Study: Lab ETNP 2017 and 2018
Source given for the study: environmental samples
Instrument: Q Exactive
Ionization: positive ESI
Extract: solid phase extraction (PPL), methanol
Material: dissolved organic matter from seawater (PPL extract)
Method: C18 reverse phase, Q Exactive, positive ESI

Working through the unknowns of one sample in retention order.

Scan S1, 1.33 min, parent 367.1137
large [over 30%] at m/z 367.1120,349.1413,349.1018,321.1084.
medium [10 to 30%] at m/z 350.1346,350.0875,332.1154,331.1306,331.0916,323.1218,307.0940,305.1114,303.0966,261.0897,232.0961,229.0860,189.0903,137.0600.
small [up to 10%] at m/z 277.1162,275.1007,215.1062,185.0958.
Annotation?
The ion is C16H19N2O8+.

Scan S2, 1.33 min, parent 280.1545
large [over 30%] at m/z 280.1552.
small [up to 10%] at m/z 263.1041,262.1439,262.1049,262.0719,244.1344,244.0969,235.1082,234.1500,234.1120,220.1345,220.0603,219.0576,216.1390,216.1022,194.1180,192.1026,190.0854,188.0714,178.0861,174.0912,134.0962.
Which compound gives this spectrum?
Best ion formula, uncertain: C15H22NO4+.

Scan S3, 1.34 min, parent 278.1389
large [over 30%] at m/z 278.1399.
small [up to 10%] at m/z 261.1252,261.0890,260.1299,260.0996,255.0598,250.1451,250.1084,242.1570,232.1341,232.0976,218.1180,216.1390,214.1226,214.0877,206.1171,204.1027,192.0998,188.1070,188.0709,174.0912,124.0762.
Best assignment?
The ion is C15H20NO4+. Estimated probability 0.94.
Assigned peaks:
278.1399: precursor
250.1084: C13H16NO4+ (C2H4 lost)
232.1341: C14H18NO2+ (CH2O2 lost)
232.0976: C13H14NO3+ (C2H6O lost)
218.1180: C13H16NO2+ (C2H4O2 lost)
216.1390: C14H18NO+ (CH2O3 lost)
214.1226: C14H16NO+ (CH2O2 + H2O lost)
206.1171: C12H16NO2+ (C3H4O2 lost)
204.1027: C12H14NO2+ (C3H6O2 lost)
188.1070: C12H14NO+ (C3H6O3 lost)
188.0709: C11H10NO2+ (C4H10O2 lost)
174.0912: C11H12NO+ (C4H8O3 lost)
124.0762: C7H10NO+ (C8H10O3 lost)

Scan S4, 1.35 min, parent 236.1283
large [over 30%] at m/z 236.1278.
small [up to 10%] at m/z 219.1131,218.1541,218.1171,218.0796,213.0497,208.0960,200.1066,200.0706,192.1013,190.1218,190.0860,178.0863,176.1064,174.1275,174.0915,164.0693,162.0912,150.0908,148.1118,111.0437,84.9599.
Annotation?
C13H18NO3+; most likely C13H17NO3 as [M+H]+. No structure assigned. Estimated probability 0.70.
Possible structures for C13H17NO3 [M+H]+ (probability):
16% Virosine B, O=C1C=C2CC3C(O)CC2(O1)C1CCCCN31
4% O=C1C=C2CC(O)C3CC2(O1)C1CCCCN31
3% O=C1C=C2C(O)CC3CC2(O1)C1CCCCN31
77% something else
Assigned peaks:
236.1278: precursor
218.1171: C13H16NO2+ (H2O lost)
208.0960: C11H14NO3+ (C2H4 lost)
200.1066: C13H14NO+ (2 H2O lost)
192.1013: C11H14NO2+ (C2H4O lost)
190.1218: C12H16NO+ (CH2O2 lost)
190.0860: C11H12NO2+ (C2H6O lost)
178.0863: C10H12NO2+ (C3H6O lost)
176.1064: C11H14NO+ (C2H4O2 lost)
174.1275: C12H16N+ (CH2O3 lost)
174.0915: C11H12NO+ (C2H6O2 lost)
162.0912: C10H12NO+ (C3H6O2 lost)
150.0908: C9H12NO+ (C4H6O2 lost)
148.1118: C10H14N+ (C3H4O3 lost)
111.0437: C6H7O2+ (C7H11NO lost)

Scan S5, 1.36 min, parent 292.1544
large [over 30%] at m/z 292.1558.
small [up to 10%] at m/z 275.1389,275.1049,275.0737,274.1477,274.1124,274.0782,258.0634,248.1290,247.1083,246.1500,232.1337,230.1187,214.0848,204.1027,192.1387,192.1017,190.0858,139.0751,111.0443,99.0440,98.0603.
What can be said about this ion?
C16H22NO4+; most likely C16H21NO4 as [M+H]+. No structure assigned.

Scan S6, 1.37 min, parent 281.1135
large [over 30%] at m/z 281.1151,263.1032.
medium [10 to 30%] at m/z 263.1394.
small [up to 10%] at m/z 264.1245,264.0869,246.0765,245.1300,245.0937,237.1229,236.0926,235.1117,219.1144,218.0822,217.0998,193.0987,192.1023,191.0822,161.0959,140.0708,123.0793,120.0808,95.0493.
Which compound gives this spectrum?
The ion is C13H17N2O5+. This scan alone may not settle the call.

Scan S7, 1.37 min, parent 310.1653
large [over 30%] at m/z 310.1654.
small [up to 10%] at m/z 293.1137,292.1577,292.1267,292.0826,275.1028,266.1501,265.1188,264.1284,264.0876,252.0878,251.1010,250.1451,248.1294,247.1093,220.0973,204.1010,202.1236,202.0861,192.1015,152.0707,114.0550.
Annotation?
Best ion formula, uncertain: C16H24NO5+.

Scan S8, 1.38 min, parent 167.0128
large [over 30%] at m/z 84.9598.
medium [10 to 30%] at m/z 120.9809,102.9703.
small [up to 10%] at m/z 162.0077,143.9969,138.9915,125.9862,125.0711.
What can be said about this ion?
Likely inorganic or metal-containing ion. Estimated probability 0.80.

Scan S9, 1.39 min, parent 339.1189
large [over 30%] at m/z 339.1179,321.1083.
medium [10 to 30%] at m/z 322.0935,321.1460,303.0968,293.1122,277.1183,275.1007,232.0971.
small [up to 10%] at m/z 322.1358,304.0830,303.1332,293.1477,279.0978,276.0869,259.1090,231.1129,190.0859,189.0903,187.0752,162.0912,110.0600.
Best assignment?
C15H19N2O7+; most likely C15H18N2O7 as [M+H]+. No structure assigned. Estimated probability 0.86.
Assigned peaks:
339.1179: precursor
321.1083: C15H17N2O6+ (H2O lost)
303.0968: C15H15N2O5+ (2 H2O lost)
279.0978: C13H15N2O5+ (C2H4O2 lost)
277.1183: C14H17N2O4+ (CH2O3 lost)
276.0869: C14H14NO5+ (CH5NO2 lost)
275.1007: C11H17NO7+•
232.0971: C13H14NO3+ (C2H5NO4 lost)
231.1129: C13H15N2O2+ (C2H4O5 lost)
190.0859: C11H12NO2+ (C4H7NO5 lost)
189.0903: C12H13O2+ (C3H6N2O5 lost)
187.0752: C12H11O2+ (C3H8N2O5 lost)
162.0912: C10H12NO+ (C5H7NO6 lost)
110.0600: C6H8NO+

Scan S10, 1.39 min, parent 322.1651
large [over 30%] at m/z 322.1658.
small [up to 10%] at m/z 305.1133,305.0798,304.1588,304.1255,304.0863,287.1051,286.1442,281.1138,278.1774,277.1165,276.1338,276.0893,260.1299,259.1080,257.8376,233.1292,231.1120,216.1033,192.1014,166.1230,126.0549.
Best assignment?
Best ion formula, uncertain: C17H24NO5+. This scan alone may not settle the call.

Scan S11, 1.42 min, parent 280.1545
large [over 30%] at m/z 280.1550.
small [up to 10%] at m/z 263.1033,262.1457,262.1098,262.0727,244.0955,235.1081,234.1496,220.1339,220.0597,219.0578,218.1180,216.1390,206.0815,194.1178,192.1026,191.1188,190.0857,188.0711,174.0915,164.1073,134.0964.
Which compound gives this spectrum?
Best ion formula, uncertain: C15H22NO4+.

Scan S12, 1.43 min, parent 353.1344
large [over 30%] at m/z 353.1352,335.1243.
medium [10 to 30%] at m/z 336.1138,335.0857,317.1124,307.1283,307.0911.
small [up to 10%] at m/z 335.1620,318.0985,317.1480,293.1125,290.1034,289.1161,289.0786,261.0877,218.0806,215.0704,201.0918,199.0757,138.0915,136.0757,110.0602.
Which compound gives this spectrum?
Best ion formula, uncertain: C16H21N2O7+. Estimated probability 0.60.
Assigned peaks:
353.1352: precursor
335.1243: C16H19N2O6+ (H2O lost)
307.1283: C15H19N2O5+ (CH2O2 lost)
293.1125: C14H17N2O5+ (C2H4O2 lost)
290.1034: C15H16NO5+ (CH5NO2 lost)
289.1161: C12H19NO7+•
261.0877: C13H13N2O4+ (C3H8O3 lost)
218.0806: C12H12NO3+ (C4H9NO4 lost)
215.0704: C13H11O3+ (C3H10N2O4 lost)
201.0918: C13H13O2+ (C3H8N2O5 lost)
199.0757: C13H11O2+ (C3H10N2O5 lost)
138.0915: C8H12NO+
136.0757: C8H10NO+
110.0602: C6H8NO+

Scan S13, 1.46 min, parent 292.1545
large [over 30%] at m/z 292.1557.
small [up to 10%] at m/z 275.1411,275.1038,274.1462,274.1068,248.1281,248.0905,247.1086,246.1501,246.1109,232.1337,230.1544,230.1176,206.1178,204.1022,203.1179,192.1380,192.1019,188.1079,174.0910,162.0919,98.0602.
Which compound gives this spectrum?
C16H22NO4+; most likely C16H21NO4 as [M+H]+. No structure assigned. Estimated probability 0.83.
Possible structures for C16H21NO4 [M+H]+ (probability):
37% Cc1cc(OCC2CO2)ccc1N(CC1CO1)CC1CO1
63% something else
Assigned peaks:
292.1557: precursor
248.1281: C14H18NO3+ (C2H4O lost)
232.1337: C14H18NO2+ (C2H4O2 lost)
230.1544: C15H20NO+ (CH2O3 lost)
230.1176: C14H16NO2+ (C2H6O2 lost)
206.1178: C12H16NO2+ (C4H6O2 lost)
204.1022: C12H14NO2+ (C4H8O2 lost)
192.1380: C12H18NO+ (C4H4O3 lost)
192.1019: C11H14NO2+ (C5H8O2 lost)
188.1079: C12H14NO+ (C4H8O3 lost)
174.0910: C11H12NO+ (C5H10O3 lost)
162.0919: C10H12NO+ (C6H10O3 lost)
98.0602: C5H8NO+ (C11H14O3 lost)

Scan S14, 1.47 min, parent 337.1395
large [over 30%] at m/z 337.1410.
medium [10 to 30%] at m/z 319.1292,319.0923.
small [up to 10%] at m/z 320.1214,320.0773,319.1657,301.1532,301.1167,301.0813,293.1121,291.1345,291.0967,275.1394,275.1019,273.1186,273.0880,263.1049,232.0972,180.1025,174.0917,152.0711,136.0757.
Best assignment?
Best ion formula, uncertain: C16H21N2O6+. Estimated probability 0.73.
Assigned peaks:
337.1410: precursor
319.1292: C16H19N2O5+ (H2O lost)
291.1345: C15H19N2O4+ (CH2O2 lost)
275.1394: C15H19N2O3+ (CH2O3 lost)
275.1019: C14H15N2O4+ (C2H6O2 lost)
273.0880: C14H13N2O4+ (C2H8O2 lost)
232.0972: C13H14NO3+ (C3H7NO3 lost)
180.1025: C10H14NO2+ (C6H7NO4 lost)
174.0917: C11H12NO+ (C5H9NO5 lost)
152.0711: C8H10NO2+ (C8H11NO4 lost)
136.0757: C8H10NO+

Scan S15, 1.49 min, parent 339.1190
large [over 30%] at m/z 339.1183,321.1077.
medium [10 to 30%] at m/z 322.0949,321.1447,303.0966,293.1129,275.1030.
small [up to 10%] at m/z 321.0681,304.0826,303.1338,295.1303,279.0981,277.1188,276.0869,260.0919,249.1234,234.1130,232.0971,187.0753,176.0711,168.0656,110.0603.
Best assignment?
C15H19N2O7+; most likely C15H18N2O7 as [M+H]+. No structure assigned. Estimated probability 0.86.
Assigned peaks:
339.1183: precursor
321.1077: C15H17N2O6+ (H2O lost)
304.0826: C15H14NO6+ (H2O + NH3 lost)
293.1129: C14H17N2O5+ (CH2O2 lost)
279.0981: C13H15N2O5+ (C2H4O2 lost)
277.1188: C14H17N2O4+ (CH2O3 lost)
276.0869: C14H14NO5+ (CH5NO2 lost)
275.1030: C14H15N2O4+ (CH2O2 + H2O lost)
260.0919: C14H14NO4+ (CH5NO3 lost)
249.1234: C13H17N2O3+ (C2H2O4 lost)
234.1130: C13H16NO3+ (C2H3NO4 lost)
232.0971: C13H14NO3+ (C2H5NO4 lost)
187.0753: C12H11O2+ (C3H8N2O5 lost)
176.0711: C10H10NO2+ (C5H9NO5 lost)
168.0656: C8H10NO3+ (C7H9NO4 lost)
110.0603: C6H8NO+

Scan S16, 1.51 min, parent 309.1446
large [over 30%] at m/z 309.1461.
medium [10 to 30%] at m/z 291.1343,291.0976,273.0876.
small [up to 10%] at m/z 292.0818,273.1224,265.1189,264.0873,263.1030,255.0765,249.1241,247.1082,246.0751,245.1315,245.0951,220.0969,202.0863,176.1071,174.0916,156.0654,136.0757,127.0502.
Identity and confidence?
The ion is C15H21N2O5+.

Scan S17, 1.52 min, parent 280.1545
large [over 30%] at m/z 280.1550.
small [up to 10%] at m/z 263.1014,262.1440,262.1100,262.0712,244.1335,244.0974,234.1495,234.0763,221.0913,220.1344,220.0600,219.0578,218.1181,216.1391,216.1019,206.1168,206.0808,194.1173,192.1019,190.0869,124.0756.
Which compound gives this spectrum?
Best ion formula, uncertain: C15H22NO4+. Estimated probability 0.76.
Assigned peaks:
280.1550: precursor
262.1440: C15H20NO3+ (H2O lost)
244.1335: C15H18NO2+ (2 H2O lost)
234.1495: C14H20NO2+ (CH2O2 lost)
218.1181: C13H16NO2+ (C2H6O2 lost)
216.1391: C14H18NO+ (CH2O2 + H2O lost)
216.1019: C13H14NO2+ (C2H8O2 lost)
206.1168: C12H16NO2+ (C3H6O2 lost)
206.0808: C11H12NO3+ (C4H10O lost)
194.1173: C11H16NO2+ (C4H6O2 lost)
192.1019: C11H14NO2+ (C4H8O2 lost)
190.0869: C11H12NO2+ (C4H10O2 lost)
124.0756: C7H10NO+ (C8H12O3 lost)

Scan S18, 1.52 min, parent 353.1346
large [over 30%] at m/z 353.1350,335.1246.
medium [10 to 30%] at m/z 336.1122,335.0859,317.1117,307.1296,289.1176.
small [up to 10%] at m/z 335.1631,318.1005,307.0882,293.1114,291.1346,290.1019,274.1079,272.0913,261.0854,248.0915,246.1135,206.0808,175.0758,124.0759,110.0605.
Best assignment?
Best ion formula, uncertain: C16H21N2O7+. Estimated probability 0.60.
Assigned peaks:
353.1350: precursor
335.1246: C16H19N2O6+ (H2O lost)
307.1296: C15H19N2O5+ (CH2O2 lost)
291.1346: C15H19N2O4+ (CH2O3 lost)
290.1019: C15H16NO5+ (CH5NO2 lost)
289.1176: C15H17N2O4+ (CH2O2 + H2O lost)
274.1079: C15H16NO4+ (CH5NO3 lost)
272.0913: C15H14NO4+ (CH7NO3 lost)
261.0854: C10H15NO7+•
248.0915: C13H14NO4+ (C3H7NO3 lost)
246.1135: C14H16NO3+ (C2H5NO4 lost)
206.0808: C11H12NO3+ (C5H9NO4 lost)
175.0758: C11H11O2+ (C5H10N2O5 lost)
124.0759: C7H10NO+
110.0605: C6H8NO+

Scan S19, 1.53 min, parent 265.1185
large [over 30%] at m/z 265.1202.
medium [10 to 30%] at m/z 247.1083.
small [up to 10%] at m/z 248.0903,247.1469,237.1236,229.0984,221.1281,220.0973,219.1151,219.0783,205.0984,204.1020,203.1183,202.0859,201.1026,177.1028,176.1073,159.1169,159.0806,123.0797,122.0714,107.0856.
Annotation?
Losses from the precursor: H2O to 247.1083, CO2 to 221.1281, C2H4O2 to 205.0984, CH2O2 + H2O to 201.1026. Low-mass fragments fit 159.1169 C12H15+, 122.0714 C6H8N3+, 107.0856 C8H11+.

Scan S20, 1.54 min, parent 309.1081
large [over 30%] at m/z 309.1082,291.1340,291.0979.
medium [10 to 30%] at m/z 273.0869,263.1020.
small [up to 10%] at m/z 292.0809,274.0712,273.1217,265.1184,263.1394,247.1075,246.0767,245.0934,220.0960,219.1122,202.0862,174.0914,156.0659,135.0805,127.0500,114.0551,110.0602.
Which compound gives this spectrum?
C14H17N2O6+; most likely C14H16N2O6 as [M+H]+. No structure assigned. Estimated probability 0.84.
Possible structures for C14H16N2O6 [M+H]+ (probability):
10% Indicaxanthin, O=C([O-])C1=CC(=CC=[N+]2CCCC2C(=O)O)CC(C(=O)O)N1
90% something else
Assigned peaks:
309.1082: precursor
292.0809: C14H14NO6+ (NH3 lost)
291.0979: C14H15N2O5+ (H2O lost)
274.0712: C14H12NO5+ (H2O + NH3 lost)
273.0869: C14H13N2O4+ (2 H2O lost)
265.1184: C13H17N2O4+ (CO2 lost)
263.1020: C13H15N2O4+ (CH2O2 lost)
247.1075: C13H15N2O3+ (CH2O3 lost)
246.0767: C13H12NO4+ (CH5NO2 lost)
220.0960: C12H14NO3+ (C2H3NO3 lost)
219.1122: C12H15N2O2+ (C2H2O4 lost)
202.0862: C12H12NO2+ (C2H5NO4 lost)
174.0914: C11H12NO+ (C3H5NO5 lost)
156.0659: C7H10NO3+ (C7H7NO3 lost)
135.0805: C9H11O+ (C5H6N2O5 lost)
127.0500: C5H7N2O2+ (C9H10O4 lost)
114.0551: C5H8NO2+ (C9H9NO4 lost)
110.0602: C6H8NO+ (C8H9NO5 lost)

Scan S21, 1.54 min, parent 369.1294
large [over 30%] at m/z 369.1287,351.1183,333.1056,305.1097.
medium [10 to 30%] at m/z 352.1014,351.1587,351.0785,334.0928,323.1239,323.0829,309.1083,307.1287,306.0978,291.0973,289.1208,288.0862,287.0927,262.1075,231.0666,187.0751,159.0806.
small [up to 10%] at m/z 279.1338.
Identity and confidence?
The ion is C16H21N2O8+. This scan alone may not settle the call. Estimated probability 0.92.
Assigned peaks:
369.1287: precursor
351.1183: C16H19N2O7+ (H2O lost)
334.0928: C16H16NO7+ (H2O + NH3 lost)
323.1239: C15H19N2O6+ (CH2O2 lost)
309.1083: C14H17N2O6+ (C2H4O2 lost)
307.1287: C15H19N2O5+ (CH2O3 lost)
306.0978: C15H16NO6+ (CH5NO2 lost)
291.0973: C14H15N2O5+ (C2H6O3 lost)
288.0862: C15H14NO5+ (CH7NO3 lost)
279.1338: C14H19N2O4+ (C2H2O4 lost)
262.1075: C14H16NO4+ (C2H5NO4 lost)
187.0751: C12H11O2+ (C4H10N2O6 lost)
159.0806: C11H11O+

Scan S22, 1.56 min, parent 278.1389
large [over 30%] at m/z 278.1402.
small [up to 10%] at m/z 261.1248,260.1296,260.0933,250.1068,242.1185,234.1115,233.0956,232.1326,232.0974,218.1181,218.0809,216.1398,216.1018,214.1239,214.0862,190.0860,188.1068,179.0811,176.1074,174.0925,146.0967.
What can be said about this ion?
C15H20NO4+; most likely C15H19NO4 as [M+H]+. No structure assigned. Estimated probability 0.72.
Assigned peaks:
278.1402: precursor
250.1068: C13H16NO4+ (C2H4 lost)
242.1185: C15H16NO2+ (2 H2O lost)
232.1326: C14H18NO2+ (CH2O2 lost)
232.0974: C13H14NO3+ (C2H6O lost)
218.1181: C13H16NO2+ (C2H4O2 lost)
218.0809: C12H12NO3+ (C3H8O lost)
216.1018: C13H14NO2+ (C2H6O2 lost)
214.0862: C13H12NO2+ (C2H8O2 lost)
190.0860: C11H12NO2+ (C4H8O2 lost)
188.1068: C12H14NO+ (C3H6O3 lost)
176.1074: C11H14NO+ (C4H6O3 lost)
174.0925: C11H12NO+ (C4H8O3 lost)
146.0967: C10H12N+ (C5H8O4 lost)
